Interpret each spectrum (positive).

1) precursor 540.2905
mz:88.0392 int:21 C3H6NO2+, mz:89.0596 int:5 C4H9O2+, mz:107.0700 int:12 C4H11O3+, mz:128.0703 int:19 C6H10NO2+, mz:142.0860 int:3, mz:161.1322 int:4, mz:204.1379 int:5 C13H18NO+, mz:232.1175 int:23 C10H18NO5+, mz:265.1903 int:7 C15H25N2O2+, mz:291.1694 int:40 C16H23N2O3+, mz:335.1956 int:4, mz:353.2065 int:100 C18H29N2O5+, mz:478.2540 int:12 C24H36N3O7+, mz:540.2905 int:29 precursor
ID: C26H42N3O9+; most likely C26H41N3O9 as [M+H]+. No structure assigned. This ion alone may not settle the call. Confidence 0.90. RT = 2.8 min

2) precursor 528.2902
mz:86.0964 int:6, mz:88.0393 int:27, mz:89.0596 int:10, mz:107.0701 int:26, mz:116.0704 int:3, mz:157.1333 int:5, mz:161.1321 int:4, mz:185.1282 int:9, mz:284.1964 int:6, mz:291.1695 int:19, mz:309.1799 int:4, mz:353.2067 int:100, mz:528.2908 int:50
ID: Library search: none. Candidate ion formulas, none certain: C25H42N3O9+ (100% of fragment height). Low-mass fragments fit 107.0701 C4H11O3+, 89.0596 C4H9O2+, 88.0393 C3H6NO2+, 86.0964 C5H12N+. RT = 2.8 min

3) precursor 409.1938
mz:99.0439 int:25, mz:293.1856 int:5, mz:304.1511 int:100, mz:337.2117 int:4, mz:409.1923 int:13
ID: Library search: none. Candidate ion formulas, none certain: C18H30N2NaO7+ (100% of fragment height). Low-mass fragments fit 99.0439 C5H7O2+. RT = 2.6 min

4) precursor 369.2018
mz:79.0544 int:6 C6H7+, mz:81.0700 int:16 C6H9+, mz:88.0393 int:27 C3H6NO2+, mz:106.0497 int:4 C3H8NO3+, mz:117.0696 int:4, mz:118.0497 int:7 C4H8NO3+, mz:122.0599 int:4, mz:131.0854 int:5 C10H11+, mz:157.1011 int:5 C12H13+, mz:159.1167 int:42 C12H15+, mz:184.0966 int:11 C9H14NO3+, mz:200.1071 int:3, mz:202.1224 int:33 C13H16NO+, mz:219.1493 int:5 C13H19N2O+, mz:245.1281 int:10, mz:263.1385 int:3, mz:263.1749 int:5 C15H23N2O2+, mz:264.1589 int:13 C15H22NO3+, mz:289.1541 int:13 C16H21N2O3+, mz:307.1645 int:100 C16H23N2O4+, mz:351.1912 int:4 C18H27N2O5+
ID: C18H29N2O6+; most likely C18H28N2O6 as [M+H]+. No structure assigned. Confidence 0.78. RT = 2.6 min

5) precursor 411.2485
mz:100.1119 int:43 C6H14N+, mz:102.0548 int:3, mz:116.0704 int:27 C5H10NO2+, mz:133.1008 int:4, mz:146.1174 int:4, mz:161.1324 int:9 C12H17+, mz:173.0806 int:12 C8H13O4+, mz:265.1906 int:10 C15H25N2O2+, mz:283.2007 int:4, mz:289.2266 int:8 C18H29N2O+, mz:305.1853 int:14 C17H25N2O3+, mz:323.2688 int:5 C19H35N2O2+, mz:349.2482 int:100 C20H33N2O3+, mz:351.2266 int:43 C19H31N2O4+, mz:351.2644 int:43, mz:365.2069 int:31 C19H29N2O5+, mz:411.2444 int:36 precursor
ID: Ion formula probably C21H35N2O6+. This scan alone may not settle the call. Confidence 0.63. RT = 2.7 min

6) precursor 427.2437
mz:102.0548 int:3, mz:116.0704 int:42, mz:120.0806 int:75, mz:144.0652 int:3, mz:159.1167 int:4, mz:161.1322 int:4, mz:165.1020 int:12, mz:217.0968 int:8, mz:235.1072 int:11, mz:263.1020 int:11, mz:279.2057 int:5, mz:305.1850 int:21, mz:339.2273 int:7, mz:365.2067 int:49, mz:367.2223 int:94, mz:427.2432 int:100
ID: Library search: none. Candidate ion formulas, none certain: C21H35N2O7+ (95% of fragment height). The first would be C21H34N2O7 as [M+H]+. If C21H35N2O7+: fragments: 367.2223 C19H31N2O5+, 365.2067 C19H29N2O5+, 339.2273 C18H31N2O4+, 305.1850 C17H25N2O3+, 279.2057 C16H27N2O2+, 235.1072 C12H15N2O3+, 217.0968 C12H13N2O2+, 165.1020 C9H13N2O+, 159.1167 C12H15+, 120.0806 C8H10N+, 116.0704 C5H10NO2+. Neutral losses: C2H4O2 to 367.2223. RT = 2.2 min

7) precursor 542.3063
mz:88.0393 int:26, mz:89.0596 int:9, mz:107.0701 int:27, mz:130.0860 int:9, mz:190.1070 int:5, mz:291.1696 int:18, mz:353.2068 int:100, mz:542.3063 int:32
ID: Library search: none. Candidate ion formulas, none certain: C26H44N3O9+ (97% of fragment height). The first would be C26H43N3O9 as [M+H]+. If C26H44N3O9+: peaks explained: 353.2068 C18H29N2O5+, 291.1696 C16H23N2O3+, 190.1070 C8H16NO4+, 130.0860 C6H12NO2+, 107.0701 C4H11O3+, 89.0596 C4H9O2+, 88.0393 C3H6NO2+. RT = 2.9 min

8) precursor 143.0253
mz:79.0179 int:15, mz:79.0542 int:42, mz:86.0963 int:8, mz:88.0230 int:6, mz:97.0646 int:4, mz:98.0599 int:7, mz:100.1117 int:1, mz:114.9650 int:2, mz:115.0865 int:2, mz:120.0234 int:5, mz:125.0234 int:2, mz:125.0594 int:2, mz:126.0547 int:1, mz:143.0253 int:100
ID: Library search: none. Formula: undetermined. Low-mass fragments fit 79.0542 C6H7+, 79.0179 C5H3O+. RT = 0.6 min

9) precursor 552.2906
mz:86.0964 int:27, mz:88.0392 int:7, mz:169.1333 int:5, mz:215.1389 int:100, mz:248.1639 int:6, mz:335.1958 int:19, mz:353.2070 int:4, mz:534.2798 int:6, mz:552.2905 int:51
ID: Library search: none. Candidate ion formulas, none certain: C27H42N3O9+ (100% of fragment height). The first would be C27H41N3O9 as [M+H]+. If C27H42N3O9+: fragment formulas: 534.2798 C27H40N3O8+, 353.2070 C18H29N2O5+, 335.1958 C18H27N2O4+, 248.1639 C15H22NO2+, 215.1389 C10H19N2O3+, 169.1333 C9H17N2O+, 88.0392 C3H6NO2+, 86.0964 C5H12N+. RT = 2.9 min

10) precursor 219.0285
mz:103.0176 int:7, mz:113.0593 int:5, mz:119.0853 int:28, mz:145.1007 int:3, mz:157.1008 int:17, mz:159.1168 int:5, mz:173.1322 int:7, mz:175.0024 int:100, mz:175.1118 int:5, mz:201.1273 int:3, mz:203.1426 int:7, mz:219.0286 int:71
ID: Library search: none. Candidate ion formulas, none certain: C11H7O5+ (27% of fragment height). RT = 3.1 min

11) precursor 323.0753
mz:113.0595 int:67 C6H9O2+, mz:149.0231 int:4, mz:175.0023 int:25, mz:193.0128 int:31 C9H5O5+, mz:219.0286 int:76 C11H7O5+, mz:237.0390 int:100 C11H9O6+
ID: Tentatively 4-[2-(2-methylprop-2-enoyloxy)ethoxycarbonyl]phthalic acid, C=C(C)C(=O)OCCOC(=O)c1ccc(C(=O)O)c(C(=O)O)c1 (C15H14O8, [M+H]+). Confidence 0.65. RT = 3.1 min.
Ranked candidates for C15H14O8 [M+H]+: 4-[2-(2-methylprop-2-enoyloxy)ethoxycarbonyl]phthalic acid, C=C(C)C(=O)OCCOC(=O)c1ccc(C(=O)O)c(C(=O)O)c1: 0.65; 4-(2-but-2-enoyloxyethoxycarbonyl)phthalic acid, CC=CC(=O)OCCOC(=O)c1ccc(C(=O)O)c(C(=O)O)c1: 0.08; none of these: 0.27

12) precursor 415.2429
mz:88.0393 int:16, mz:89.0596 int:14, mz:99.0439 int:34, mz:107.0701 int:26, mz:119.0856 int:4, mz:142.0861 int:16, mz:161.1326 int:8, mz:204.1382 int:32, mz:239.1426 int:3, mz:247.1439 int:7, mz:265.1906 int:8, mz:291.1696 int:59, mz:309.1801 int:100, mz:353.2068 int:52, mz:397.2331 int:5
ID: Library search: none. Candidate ion formulas, none certain: C20H35N2O7+ (86% of fragment height). The first would be C20H34N2O7 as [M+H]+. If C20H35N2O7+: fragments: 397.2331 C20H33N2O6+, 353.2068 C18H29N2O5+, 309.1801 C16H25N2O4+, 265.1906 C15H25N2O2+, 204.1382 C13H18NO+, 161.1326 C12H17+, 142.0861 C7H12NO2+, 119.0856 C9H11+, 107.0701 C4H11O3+, 99.0439 C5H7O2+, 89.0596 C4H9O2+, 88.0393 C3H6NO2+. RT = 3.0 min

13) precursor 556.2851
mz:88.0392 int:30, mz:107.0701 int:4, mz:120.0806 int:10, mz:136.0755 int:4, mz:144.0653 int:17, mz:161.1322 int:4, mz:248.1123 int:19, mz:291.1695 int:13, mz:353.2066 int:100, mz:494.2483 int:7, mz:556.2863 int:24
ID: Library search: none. Candidate ion formulas, none certain: C26H42N3O10+ (100% of fragment height). Neutral losses: C8H13NO5 to 353.2066. Low-mass fragments fit 144.0653 C6H10NO3+, 120.0806 C8H10N+, 88.0392 C3H6NO2+. RT = 2.5 min

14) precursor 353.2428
mz:79.0542 int:2 C6H7+, mz:81.0699 int:4 C6H9+, mz:86.0962 int:1 C5H12N+, mz:88.0393 int:6 C3H6NO2+, mz:90.0549 int:2 C3H8NO2+, mz:91.0541 int:2 C7H7+, mz:93.0698 int:1 C7H9+, mz:95.0854 int:1 C7H11+, mz:102.0548 int:8 C4H8NO2+, mz:104.0705 int:8 C4H10NO2+, mz:105.0698 int:4 C8H9+, mz:119.0854 int:4 C9H11+, mz:128.0704 int:5 C6H10NO2+, mz:133.1010 int:5 C10H13+, mz:147.1169 int:1 C11H15+, mz:157.1014 int:2 C12H13+, mz:159.1162 int:2 C12H15+, mz:161.1324 int:14 C12H17+, mz:168.1022 int:1 C9H14NO2+, mz:202.1220 int:1, mz:204.1384 int:1 C13H18NO+, mz:218.1177 int:1, mz:236.1642 int:3 C14H22NO2+, mz:246.1482 int:1, mz:264.1586 int:5 C15H22NO3+, mz:279.2064 int:5 C16H27N2O2+, mz:291.1694 int:2 C16H23N2O3+, mz:353.2434 int:100 precursor
ID: Ion formula probably C19H33N2O4+. Confidence 0.63. RT = 2.7 min

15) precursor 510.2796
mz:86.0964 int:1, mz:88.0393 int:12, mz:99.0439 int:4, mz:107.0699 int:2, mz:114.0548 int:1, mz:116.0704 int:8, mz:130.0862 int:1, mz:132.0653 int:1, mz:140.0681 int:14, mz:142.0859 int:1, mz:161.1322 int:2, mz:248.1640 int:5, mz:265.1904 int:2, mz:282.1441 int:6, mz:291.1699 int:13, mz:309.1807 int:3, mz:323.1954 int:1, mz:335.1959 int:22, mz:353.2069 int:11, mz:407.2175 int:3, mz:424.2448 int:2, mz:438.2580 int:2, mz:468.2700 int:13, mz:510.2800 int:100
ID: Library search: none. Formula: undetermined. Neutral losses: C2H2O to 468.2700. Low-mass fragments fit 161.1322 C12H17+, 142.0859 C7H12NO2+, 132.0653 C5H10NO3+, 130.0862 C6H12NO2+, 116.0704 C5H10NO2+, 107.0699 C4H11O3+, 99.0439 C5H7O2+, 88.0393 C3H6NO2+, 86.0964 C5H12N+. RT = 3.0 min

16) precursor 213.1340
mz:112.0867 int:100 C5H10N3+, mz:116.0703 int:8 C5H10NO2+, mz:125.0707 int:52 C6H9N2O+, mz:153.0656 int:18 C7H9N2O2+, mz:195.0759 int:58, mz:213.1367 int:20
ID: C9H17N4O2+; most likely C9H16N4O2 as [M+H]+. No structure assigned. Confidence 0.80. RT = 0.5 min

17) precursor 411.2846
mz:86.0965 int:4, mz:100.1120 int:22 C6H14N+, mz:116.0704 int:4 C5H10NO2+, mz:146.1175 int:3, mz:161.1324 int:7 C12H17+, mz:265.1901 int:3, mz:289.2267 int:9 C18H29N2O+, mz:323.2688 int:6 C19H35N2O2+, mz:349.2483 int:97 C20H33N2O3+, mz:351.2272 int:7 C19H31N2O4+, mz:351.2640 int:72 C20H35N2O3+, mz:365.2065 int:6, mz:411.2868 int:100 precursor
ID: C22H39N2O5+; most likely C22H38N2O5 as [M+H]+. No structure assigned. Confidence 0.84. RT = 2.7 min

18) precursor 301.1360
mz:81.0699 int:2, mz:84.0808 int:3 C5H10N+, mz:86.0964 int:63 C5H12N+, mz:87.0440 int:13, mz:102.0912 int:9 C5H12NO+, mz:123.1167 int:5 C9H15+, mz:124.1199 int:2, mz:159.0650 int:2, mz:193.1382 int:4, mz:198.0368 int:5 C12H8NS+, mz:202.1068 int:4, mz:212.0525 int:6 C13H10NS+, mz:216.1229 int:3, mz:239.0758 int:5, mz:256.0784 int:6 C15H14NOS+, mz:301.1360 int:100 precursor
ID: [M+H]+ of C17H20N2OS; a weak lead is Promethazine sulfoxide, CC(CN1c2ccccc2S(=O)c2ccccc21)N(C)C or something close to it. Class: Benzothiazines. Confidence 0.51. RT = 2.3 min.
Ranked candidates for C17H20N2OS [M+H]+: Promethazine sulfoxide, CC(CN1c2ccccc2S(=O)c2ccccc21)N(C)C: 0.41; promazine sulfoxide, CN(C)CCCN1c2ccccc2S(=O)c2ccccc21: 0.10; CN(C)CCC[N+]1([O-])c2ccccc2Sc2ccccc21: 0.06; none of these: 0.43

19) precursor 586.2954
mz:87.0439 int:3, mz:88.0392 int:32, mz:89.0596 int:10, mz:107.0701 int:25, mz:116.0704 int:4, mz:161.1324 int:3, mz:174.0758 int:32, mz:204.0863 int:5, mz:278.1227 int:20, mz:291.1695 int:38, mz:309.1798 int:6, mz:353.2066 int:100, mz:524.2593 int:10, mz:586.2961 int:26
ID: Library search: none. Candidate ion formulas, none certain: C27H44N3O11+ (98% of fragment height). The first would be C27H43N3O11 as [M+H]+. If C27H44N3O11+: assigned ions: 524.2593 C25H38N3O9+, 353.2066 C18H29N2O5+, 309.1798 C16H25N2O4+, 291.1695 C16H23N2O3+, 278.1227 C11H20NO7+, 204.0863 C8H14NO5+, 174.0758 C7H12NO4+, 116.0704 C5H10NO2+, 107.0701 C4H11O3+, 89.0596 C4H9O2+, 88.0392 C3H6NO2+. RT = 2.9 min

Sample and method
Sample origin: Homo sapiens
Mass spectrometer: Q Exactive
Preparation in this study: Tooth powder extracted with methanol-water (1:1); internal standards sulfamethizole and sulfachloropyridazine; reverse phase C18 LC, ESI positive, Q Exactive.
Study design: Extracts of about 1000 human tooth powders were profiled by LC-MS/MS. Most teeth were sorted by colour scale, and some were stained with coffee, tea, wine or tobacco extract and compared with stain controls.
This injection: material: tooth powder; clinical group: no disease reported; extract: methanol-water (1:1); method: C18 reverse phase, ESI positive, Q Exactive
Title: phase2 1000 teeth
Keywords: Teeth, Stains
MassIVE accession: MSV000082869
